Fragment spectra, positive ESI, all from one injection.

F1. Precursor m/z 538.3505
73.0288:3 86.0961:6[C5H12N+] 89.0605:9[C4H9O2+] 99.0453:3 100.1107:5[C6H14N+] 102.0670:4 102.1282:3 104.1070:100[C5H14NO+] 119.0475:4 124.9993:6[C2H6O4P+] 146.9771:3 177.1126:5[C8H17O4+] 184.0725:17[C5H15NO4P+] 287.1904:3 438.1335:4 461.2623:3 502.3283:3 538.3488:78[C26H53NO8P+ (precursor)]
Likely formula C26H52NO8P ([M+H]+, ion C26H53NO8P+). Class: Glycerophospholipids. Confidence 0.84.

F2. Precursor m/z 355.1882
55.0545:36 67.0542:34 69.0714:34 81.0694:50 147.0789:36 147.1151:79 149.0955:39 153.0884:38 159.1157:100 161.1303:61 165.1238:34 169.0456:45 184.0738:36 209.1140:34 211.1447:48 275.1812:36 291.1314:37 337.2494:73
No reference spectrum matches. No confident formula. Small ions: 81.0694 C6H9+, 67.0542 C5H7+, 55.0545 C4H7+.

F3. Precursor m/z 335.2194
57.0712:29 67.0547:67[C5H7+] 69.0695:100[C5H9+] 81.0691:39[C6H9+] 91.0531:45[C7H7+] 119.0833:51 131.0857:68[C10H11+] 145.1023:41 147.1153:53[C11H15+] 175.1472:30[C13H19+] 183.1139:36 246.2270:32 275.1980:59[C18H27O2+] 281.1868:43 289.2156:33[C19H29O2+] 299.1982:92[C20H27O2+] 317.2091:31[C20H29O3+] 335.2208:45[C20H31O4+ (precursor)]
Ion formula probably C20H31O4+. Confidence 0.84.

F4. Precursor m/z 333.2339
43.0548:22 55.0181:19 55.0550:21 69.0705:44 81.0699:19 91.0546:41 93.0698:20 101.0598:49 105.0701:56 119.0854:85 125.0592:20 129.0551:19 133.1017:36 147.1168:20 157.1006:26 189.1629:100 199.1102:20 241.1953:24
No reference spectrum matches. No confident formula. Small ions: 157.1006 C12H13+, 147.1168 C11H15+, 133.1017 C10H13+, 129.0551 C6H9O3+, 119.0854 C9H11+, 105.0701 C8H9+, 93.0698 C7H9+, 91.0546 C7H7+, 81.0699 C6H9+, 69.0705 C5H9+, 55.0550 C4H7+, 55.0181 C3H3O+, 43.0548 C3H7+. Possible markers: 91.0546 (benzyl or tropylium).

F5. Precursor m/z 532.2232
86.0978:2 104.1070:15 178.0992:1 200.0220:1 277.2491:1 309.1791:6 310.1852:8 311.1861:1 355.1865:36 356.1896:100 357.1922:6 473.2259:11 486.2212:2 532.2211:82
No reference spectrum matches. No confident formula. Precursor loses C6H8O6 to 356.1896. Small ions: 104.1070 C5H14NO+.

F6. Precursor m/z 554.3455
46.0660:6[C2H8N+] 60.0815:4[C3H10N+] 86.0965:3 104.1067:82[C5H14NO+] 184.0725:59[C5H15NO4P+] 204.0651:3 221.0046:2 331.1641:2 377.1655:4 378.1716:15 378.3072:3 440.1896:2 460.0182:3 488.1958:2 518.3242:14[C26H49NO7P+] 519.3303:2 536.3312:19[C26H51NO8P+] 554.3431:100[C26H53NO9P+ (precursor)]
Tentatively the lipid PC 18:0;O (C26H52NO9P, [M+H]+). A better scan would help confirm this. Confidence 0.86.

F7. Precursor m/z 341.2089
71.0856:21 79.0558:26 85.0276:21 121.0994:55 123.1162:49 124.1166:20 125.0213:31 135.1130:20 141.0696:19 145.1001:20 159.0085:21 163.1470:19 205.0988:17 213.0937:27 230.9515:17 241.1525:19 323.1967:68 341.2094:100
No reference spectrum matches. Ranked ion formulas (unconfirmed): C20H30NaO3+ 0.16. Precursor loses H2O to 323.1967. Small ions: 141.0696 C11H9+, 123.1162 C9H15+, 71.0856 C5H11+.

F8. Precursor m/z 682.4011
81.0697:32[C6H9+] 83.0850:31[C6H11+] 97.1008:68[C7H13+] 107.0838:40 109.1008:54[C8H13+] 125.1313:44[C9H17+] 137.1327:48[C10H17+] 141.0176:100[C6H5O4+] 153.1624:36[C11H21+] 159.0281:34[C6H7O5+] 213.2186:47 277.2878:38[C20H37+] 278.2883:35 295.2979:69[C20H39O+] 307.2993:35[C21H39O+] 315.2289:52[C21H31O2+] 435.3081:54 453.3170:32[C26H45O6+]
Ion formula probably C32H60NO14+. This ion alone may not settle the call. Confidence 0.71.

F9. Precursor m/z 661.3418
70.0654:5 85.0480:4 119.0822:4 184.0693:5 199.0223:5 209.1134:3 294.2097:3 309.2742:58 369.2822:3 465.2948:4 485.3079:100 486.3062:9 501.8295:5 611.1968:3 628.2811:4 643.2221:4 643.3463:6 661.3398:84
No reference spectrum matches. No confident formula. Precursor loses C6H8O6 to 485.3079. Small ions: 70.0654 C4H8N+.

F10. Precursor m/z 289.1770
62.0608:37 71.0861:57[C5H11+] 73.0283:72[C3H5O2+] 81.0701:70[C6H9+] 91.0539:39[C7H7+] 95.0849:93[C7H11+] 97.0637:37[C6H9O+] 109.0677:44 109.1008:57[C8H13+] 119.0847:100[C9H11+] 136.9018:44 141.0680:49 145.8546:31 151.0635:38 166.8690:44 211.1455:57 213.2417:60 219.1254:44
Ion formula probably C16H26NaO3+. Confidence 0.55.

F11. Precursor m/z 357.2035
46.0656:8 81.0713:12 83.0861:10[C6H11+] 93.0698:13[C7H9+] 96.0873:9 106.0720:8 109.0994:11 115.0403:10 117.0705:8[C9H9+] 121.1004:12[C9H13+] 131.0847:9[C10H11+] 135.1131:8 143.0832:9 171.1158:9[C13H15+] 307.2008:10 325.2188:9 339.1721:8 357.2016:100[C20H30NaO4+ (precursor)]
Ion formula probably C20H30NaO4+. Confidence 0.56.

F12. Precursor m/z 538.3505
43.0177:1 60.0807:1 86.0960:7[C5H12N+] 104.1069:100[C5H14NO+] 105.1092:2 124.9983:1 184.0730:13[C5H15NO4P+] 337.2717:1 345.2367:1 345.2773:1 363.2859:12[C23H39O3+] 381.6521:1 520.3392:2 538.3500:77[C26H53NO8P+ (precursor)]
Likely the lipid LPC 18:1;O (C26H52NO8P, [M+H]+). Confidence 0.79.

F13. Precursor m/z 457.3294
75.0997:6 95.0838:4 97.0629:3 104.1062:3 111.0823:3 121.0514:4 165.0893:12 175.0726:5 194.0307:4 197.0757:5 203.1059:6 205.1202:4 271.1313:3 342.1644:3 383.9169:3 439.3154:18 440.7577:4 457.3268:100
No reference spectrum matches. No confident formula. Small ions: 104.1062 C5H14NO+. Possible markers: 104.1062 (choline).

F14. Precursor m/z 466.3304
45.0342:1[C2H5O+] 60.0807:1[C3H10N+] 86.0957:11[C5H12N+] 97.1012:2[C7H13+] 104.1063:9[C5H14NO+] 124.9988:8[C2H6O4P+] 141.0918:1[C8H13O2+] 169.1234:1 170.0791:1 184.0721:17[C5H15NO4P+] 205.1514:1 215.1763:2 253.1920:1[C12H30O3P+] 255.2052:1 339.2362:1 395.2957:7 413.3022:4[C20H46O6P+] 466.3266:100[C23H49NO6P+ (precursor)]
Likely formula C23H48NO6P ([M+H]+, ion C23H49NO6P+). Confidence 0.82.

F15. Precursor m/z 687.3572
72.0810:3 199.0198:8[C6H8NaO6+] 215.0139:2 217.0300:13[C6H10NaO7+] 312.1555:2 335.2908:44[C20H40NaO2+] 336.2887:2 370.1754:3 493.3131:9 511.3231:80[C26H48NaO8+] 512.3216:8 540.5826:2 567.3002:3 581.1402:2 642.1490:2 643.2404:2 667.3193:2 687.3543:100[C32H56NaO14+ (precursor)]
Likely formula C32H56O14 ([M+Na]+, ion C32H56NaO14+). Confidence 0.71.

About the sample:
Source: Homo sapiens
Acquired on: 6545 Q-TOF LC/MS
Title: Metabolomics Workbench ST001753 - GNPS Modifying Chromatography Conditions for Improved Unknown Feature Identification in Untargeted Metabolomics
